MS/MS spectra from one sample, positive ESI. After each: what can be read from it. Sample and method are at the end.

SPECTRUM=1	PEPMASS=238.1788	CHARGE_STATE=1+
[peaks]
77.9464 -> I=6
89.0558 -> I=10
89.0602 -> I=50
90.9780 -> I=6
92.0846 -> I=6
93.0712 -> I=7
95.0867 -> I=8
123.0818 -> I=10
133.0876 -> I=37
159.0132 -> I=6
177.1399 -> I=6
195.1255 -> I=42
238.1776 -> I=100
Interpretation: Tentative composition C12H25NNaO2+. Another ion of the same compound would help confirm this. Estimated probability 0.51. Observed at 3.5 min.
Annotated peaks: 238.1776 C12H25NNaO2+ (precursor); 123.0818 C8H11O+ (C4H14NNaO lost); 95.0867 C7H11+ (C5H14NNaO2 lost); 93.0712 C7H9+ (C5H16NNaO2 lost)

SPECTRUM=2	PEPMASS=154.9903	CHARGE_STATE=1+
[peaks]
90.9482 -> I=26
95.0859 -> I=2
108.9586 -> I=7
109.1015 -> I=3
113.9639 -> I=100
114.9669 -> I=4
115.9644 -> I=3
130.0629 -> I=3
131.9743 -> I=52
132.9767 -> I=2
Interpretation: Likely inorganic or metal-containing ion. Estimated probability 0.80. Observed at 3.9 min.

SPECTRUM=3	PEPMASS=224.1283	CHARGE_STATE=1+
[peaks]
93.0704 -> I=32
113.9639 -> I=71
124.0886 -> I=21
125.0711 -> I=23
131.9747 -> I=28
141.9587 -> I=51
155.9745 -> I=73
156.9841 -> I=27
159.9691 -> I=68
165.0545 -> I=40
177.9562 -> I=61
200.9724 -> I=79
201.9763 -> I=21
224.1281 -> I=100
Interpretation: Tentative composition C12H18NO3+. The call may need more than this one scan. Much of the strong signal is not assigned to this ion. Observed at 4.0 min.

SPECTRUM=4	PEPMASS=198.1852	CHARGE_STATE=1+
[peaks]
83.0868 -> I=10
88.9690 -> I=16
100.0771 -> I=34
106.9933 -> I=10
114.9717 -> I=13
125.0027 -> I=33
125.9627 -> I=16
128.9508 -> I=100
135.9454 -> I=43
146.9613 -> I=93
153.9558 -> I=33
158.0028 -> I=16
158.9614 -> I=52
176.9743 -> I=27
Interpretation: Tentative composition C12H24NO+. A better scan would help confirm this. Much of the strong signal is not assigned to this ion. Observed at 3.7 min.

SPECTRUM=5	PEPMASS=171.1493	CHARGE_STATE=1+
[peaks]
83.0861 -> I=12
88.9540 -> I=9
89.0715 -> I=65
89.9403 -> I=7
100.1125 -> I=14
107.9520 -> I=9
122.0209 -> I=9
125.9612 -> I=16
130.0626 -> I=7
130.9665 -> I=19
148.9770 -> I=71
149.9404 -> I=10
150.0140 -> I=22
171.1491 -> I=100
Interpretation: The ion is C9H19N2O+. A better scan would help confirm this. Observed at 4.0 min.

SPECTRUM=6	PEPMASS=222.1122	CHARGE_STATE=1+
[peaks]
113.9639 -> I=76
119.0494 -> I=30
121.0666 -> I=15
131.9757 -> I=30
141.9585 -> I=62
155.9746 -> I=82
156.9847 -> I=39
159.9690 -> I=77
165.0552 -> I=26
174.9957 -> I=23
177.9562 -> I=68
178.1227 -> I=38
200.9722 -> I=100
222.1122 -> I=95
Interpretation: Tentative composition C12H16NO3+. The call may need more than this one scan. Much of the strong signal is not assigned to this ion. Observed at 3.8 min.

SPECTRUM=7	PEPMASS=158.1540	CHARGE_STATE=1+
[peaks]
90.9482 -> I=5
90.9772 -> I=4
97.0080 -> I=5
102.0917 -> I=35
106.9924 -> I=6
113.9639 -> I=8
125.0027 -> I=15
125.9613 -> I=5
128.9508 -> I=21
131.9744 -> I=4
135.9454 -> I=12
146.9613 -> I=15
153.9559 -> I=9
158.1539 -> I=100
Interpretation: Tentative composition C9H20NO+. Observed at 4.0 min.

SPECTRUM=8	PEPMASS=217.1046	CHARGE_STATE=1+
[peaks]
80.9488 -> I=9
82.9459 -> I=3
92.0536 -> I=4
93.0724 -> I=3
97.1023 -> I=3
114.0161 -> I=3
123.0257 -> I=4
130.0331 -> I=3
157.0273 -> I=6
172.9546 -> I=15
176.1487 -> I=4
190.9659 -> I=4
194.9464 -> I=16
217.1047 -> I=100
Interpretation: Likely inorganic or metal-containing ion. Estimated probability 0.80. Observed at 4.0 min.

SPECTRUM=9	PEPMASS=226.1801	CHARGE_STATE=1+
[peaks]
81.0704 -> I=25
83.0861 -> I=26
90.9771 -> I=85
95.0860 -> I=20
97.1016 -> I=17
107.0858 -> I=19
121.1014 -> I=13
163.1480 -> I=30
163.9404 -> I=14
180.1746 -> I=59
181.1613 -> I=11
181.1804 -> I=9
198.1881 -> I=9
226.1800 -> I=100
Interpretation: The ion is C13H24NO2+. A better scan would help confirm this. Estimated probability 0.97. Observed at 3.7 min.
Annotated peaks: 226.1800 C13H24NO2+ (precursor); 180.1746 C12H22N+ (CH2O2 lost); 163.1480 C12H19+ (CH5NO2 lost); 121.1014 C9H13+ (C4H11NO2 lost); 107.0858 C8H11+ (C5H13NO2 lost); 97.1016 C7H13+ (C6H11NO2 lost); 95.0860 C7H11+ (C6H13NO2 lost); 83.0861 C6H11+ (C7H13NO2 lost); 81.0704 C6H9+ (C7H15NO2 lost)

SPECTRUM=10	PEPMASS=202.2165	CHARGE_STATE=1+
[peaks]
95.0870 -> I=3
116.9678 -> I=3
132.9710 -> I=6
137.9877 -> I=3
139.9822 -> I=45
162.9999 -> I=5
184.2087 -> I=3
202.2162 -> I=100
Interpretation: Tentative composition C12H28NO+. A better scan would help confirm this. Observed at 3.7 min.

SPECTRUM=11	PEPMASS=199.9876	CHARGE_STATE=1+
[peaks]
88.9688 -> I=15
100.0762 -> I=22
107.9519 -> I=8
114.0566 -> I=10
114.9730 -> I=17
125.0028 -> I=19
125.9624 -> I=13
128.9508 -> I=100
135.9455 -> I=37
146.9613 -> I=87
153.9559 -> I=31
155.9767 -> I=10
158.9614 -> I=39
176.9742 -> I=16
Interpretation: Likely inorganic or metal-containing ion. Estimated probability 0.80. Observed at 3.7 min.

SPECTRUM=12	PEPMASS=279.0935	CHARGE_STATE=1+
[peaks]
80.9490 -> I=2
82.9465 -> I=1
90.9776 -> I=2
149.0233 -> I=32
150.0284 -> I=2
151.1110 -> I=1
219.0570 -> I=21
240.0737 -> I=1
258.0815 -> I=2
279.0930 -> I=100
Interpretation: Tentative composition C18H16OP+. Observed at 4.1 min.

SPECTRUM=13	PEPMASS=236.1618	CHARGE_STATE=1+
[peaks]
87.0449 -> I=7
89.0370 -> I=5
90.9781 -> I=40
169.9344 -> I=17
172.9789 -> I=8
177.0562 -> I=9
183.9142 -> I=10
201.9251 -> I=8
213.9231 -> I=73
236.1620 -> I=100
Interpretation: Likely inorganic or metal-containing ion. Estimated probability 0.80. Observed at 3.7 min.

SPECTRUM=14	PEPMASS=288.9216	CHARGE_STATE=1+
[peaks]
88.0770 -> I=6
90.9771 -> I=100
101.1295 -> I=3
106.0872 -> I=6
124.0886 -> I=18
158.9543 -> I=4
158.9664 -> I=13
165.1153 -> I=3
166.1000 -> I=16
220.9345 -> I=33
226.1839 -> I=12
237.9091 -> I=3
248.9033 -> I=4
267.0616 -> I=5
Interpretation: Likely inorganic or metal-containing ion. Estimated probability 0.80. Observed at 3.8 min.

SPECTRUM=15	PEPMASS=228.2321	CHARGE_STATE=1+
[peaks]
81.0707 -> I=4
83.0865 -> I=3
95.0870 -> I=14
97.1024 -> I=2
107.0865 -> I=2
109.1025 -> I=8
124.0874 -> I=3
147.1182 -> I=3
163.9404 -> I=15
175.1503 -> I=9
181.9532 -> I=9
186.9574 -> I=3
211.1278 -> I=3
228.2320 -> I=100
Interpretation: The ion is C14H30NO+. A better scan would help confirm this. Observed at 3.9 min.

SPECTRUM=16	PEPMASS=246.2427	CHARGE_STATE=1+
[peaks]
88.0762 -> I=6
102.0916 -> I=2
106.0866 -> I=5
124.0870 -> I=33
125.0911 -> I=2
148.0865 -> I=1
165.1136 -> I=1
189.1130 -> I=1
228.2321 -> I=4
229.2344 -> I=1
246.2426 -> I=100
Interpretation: The ion is C14H32NO2+. Observed at 3.7 min.

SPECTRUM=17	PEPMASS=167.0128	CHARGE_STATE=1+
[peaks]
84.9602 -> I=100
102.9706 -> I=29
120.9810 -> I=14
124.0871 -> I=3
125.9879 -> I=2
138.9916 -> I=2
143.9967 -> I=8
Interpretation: Likely inorganic or metal-containing ion. Estimated probability 0.80. Observed at 3.6 min.

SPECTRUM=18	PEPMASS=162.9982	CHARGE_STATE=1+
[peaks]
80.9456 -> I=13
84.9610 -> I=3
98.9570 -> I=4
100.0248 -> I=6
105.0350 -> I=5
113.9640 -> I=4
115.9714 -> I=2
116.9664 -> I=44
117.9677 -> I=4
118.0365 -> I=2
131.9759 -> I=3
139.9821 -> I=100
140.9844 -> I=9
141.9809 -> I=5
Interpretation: Likely inorganic or metal-containing ion. Estimated probability 0.80. Observed at 3.4 min.

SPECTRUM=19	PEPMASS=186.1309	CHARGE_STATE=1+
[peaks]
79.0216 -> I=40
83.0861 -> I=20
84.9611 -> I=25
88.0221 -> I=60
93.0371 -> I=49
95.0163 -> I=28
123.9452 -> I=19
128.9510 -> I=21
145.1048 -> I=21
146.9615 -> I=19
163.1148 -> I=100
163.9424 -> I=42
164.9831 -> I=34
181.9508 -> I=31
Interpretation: Tentative composition C10H20NS+. Much of the strong signal is not assigned to this ion. Observed at 3.7 min.

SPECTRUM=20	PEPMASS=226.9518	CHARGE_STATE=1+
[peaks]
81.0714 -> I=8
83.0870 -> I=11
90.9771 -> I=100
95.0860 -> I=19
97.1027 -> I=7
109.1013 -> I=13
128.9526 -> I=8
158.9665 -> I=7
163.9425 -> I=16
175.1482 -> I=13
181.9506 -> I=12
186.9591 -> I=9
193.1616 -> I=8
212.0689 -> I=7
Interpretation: Reads as salt cluster ion (C3HO4F3Na3+). A better scan would help confirm this. Estimated probability 0.93. Observed at 4.0 min.

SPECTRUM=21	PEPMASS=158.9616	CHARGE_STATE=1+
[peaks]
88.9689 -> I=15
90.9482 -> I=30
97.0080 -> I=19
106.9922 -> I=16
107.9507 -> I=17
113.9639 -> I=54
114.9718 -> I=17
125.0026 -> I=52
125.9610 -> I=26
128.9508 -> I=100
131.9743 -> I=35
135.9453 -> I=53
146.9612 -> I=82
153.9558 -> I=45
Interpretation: Likely inorganic or metal-containing ion. Estimated probability 0.80. Observed at 3.6 min.

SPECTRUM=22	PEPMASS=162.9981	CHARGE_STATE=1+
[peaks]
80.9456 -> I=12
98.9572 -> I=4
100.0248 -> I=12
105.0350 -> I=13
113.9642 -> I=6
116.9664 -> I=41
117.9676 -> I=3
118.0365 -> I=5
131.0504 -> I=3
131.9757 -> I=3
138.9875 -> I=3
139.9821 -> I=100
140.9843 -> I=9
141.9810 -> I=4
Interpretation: Likely inorganic or metal-containing ion. Estimated probability 0.80. Observed at 3.8 min.

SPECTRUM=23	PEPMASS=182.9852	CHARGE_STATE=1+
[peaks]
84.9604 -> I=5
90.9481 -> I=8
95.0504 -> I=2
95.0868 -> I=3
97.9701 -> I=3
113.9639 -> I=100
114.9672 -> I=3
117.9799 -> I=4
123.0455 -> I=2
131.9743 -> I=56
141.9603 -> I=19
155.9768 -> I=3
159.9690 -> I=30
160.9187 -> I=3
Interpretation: Likely inorganic or metal-containing ion. Estimated probability 0.80. Observed at 3.8 min.

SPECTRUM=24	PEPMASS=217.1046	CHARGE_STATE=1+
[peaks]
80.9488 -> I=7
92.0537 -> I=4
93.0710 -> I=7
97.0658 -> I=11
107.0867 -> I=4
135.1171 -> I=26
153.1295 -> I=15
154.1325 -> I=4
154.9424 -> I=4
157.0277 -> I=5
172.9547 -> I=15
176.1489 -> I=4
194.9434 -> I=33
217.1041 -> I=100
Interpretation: Likely inorganic or metal-containing ion. A better scan would help confirm this. Estimated probability 0.78. Observed at 3.6 min.

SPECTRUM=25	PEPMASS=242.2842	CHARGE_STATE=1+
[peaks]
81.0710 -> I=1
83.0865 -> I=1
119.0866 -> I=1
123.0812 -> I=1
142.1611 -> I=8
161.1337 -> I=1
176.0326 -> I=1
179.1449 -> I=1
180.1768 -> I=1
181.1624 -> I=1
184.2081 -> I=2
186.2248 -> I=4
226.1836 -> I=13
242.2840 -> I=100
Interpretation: The ion is C16H36N+. Observed at 3.9 min.

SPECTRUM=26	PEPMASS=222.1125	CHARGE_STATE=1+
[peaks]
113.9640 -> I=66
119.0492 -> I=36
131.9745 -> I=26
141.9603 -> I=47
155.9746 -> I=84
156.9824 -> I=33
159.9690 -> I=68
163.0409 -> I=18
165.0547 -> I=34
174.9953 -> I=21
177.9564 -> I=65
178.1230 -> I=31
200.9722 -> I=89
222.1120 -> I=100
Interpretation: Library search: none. Formula: undetermined. Mass differences fit CO2 to 178.1230, C3H9N to 163.0409. Observed at 3.4 min.

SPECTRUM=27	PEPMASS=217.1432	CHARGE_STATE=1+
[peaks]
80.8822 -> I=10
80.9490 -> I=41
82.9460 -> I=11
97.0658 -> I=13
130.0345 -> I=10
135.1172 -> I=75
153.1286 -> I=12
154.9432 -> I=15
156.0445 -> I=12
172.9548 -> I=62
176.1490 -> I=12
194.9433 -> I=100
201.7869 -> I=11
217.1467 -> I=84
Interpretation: The ion is C11H21O4+. A better scan would help confirm this. Observed at 3.7 min.

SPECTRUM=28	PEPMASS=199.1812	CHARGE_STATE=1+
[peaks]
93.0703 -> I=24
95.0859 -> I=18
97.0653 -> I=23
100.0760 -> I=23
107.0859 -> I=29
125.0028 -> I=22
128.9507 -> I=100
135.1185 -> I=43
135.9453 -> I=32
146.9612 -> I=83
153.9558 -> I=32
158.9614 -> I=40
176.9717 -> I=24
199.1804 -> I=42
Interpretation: Tentative composition C11H23N2O+. The call may need more than this one scan. Much of the strong signal is not assigned to this ion. Observed at 3.6 min.

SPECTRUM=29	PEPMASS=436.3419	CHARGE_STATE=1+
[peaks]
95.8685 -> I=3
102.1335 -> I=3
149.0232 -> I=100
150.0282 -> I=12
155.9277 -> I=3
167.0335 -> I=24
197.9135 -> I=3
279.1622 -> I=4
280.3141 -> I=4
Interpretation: Tentative composition C26H46NO4+. A better scan would help confirm this. Estimated probability 0.84. Observed at 3.6 min.
Annotated peaks: 149.0232 C8H5O3+
Ranked candidates for C26H42O4 [M+NH4]+: Dinonyl phthalate, CCCCCCCCCOC(=O)c1ccccc1C(=O)OCCCCCCCCC, p=10%; 2-octadecoxycarbonylbenzoic acid, CCCCCCCCCCCCCCCCCCOC(=O)c1ccccc1C(=O)O, p=5%; Octyl decyl phthalate, CCCCCCCCCCOC(=O)c1ccccc1C(=O)OCCCCCCCC, p=4%; bis(2-ethylheptyl) benzene-1,2-dicarboxylate, CCCCCC(CC)COC(=O)c1ccccc1C(=O)OCC(CC)CCCCC, p=3%; other, p=78%

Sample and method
Source: Homo sapiens
MS platform: Q Exactive
Preparation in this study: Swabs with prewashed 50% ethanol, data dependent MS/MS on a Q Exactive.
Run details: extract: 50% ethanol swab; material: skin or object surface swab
Project: MS Group 4 Person 4.1 through 4.4
Repository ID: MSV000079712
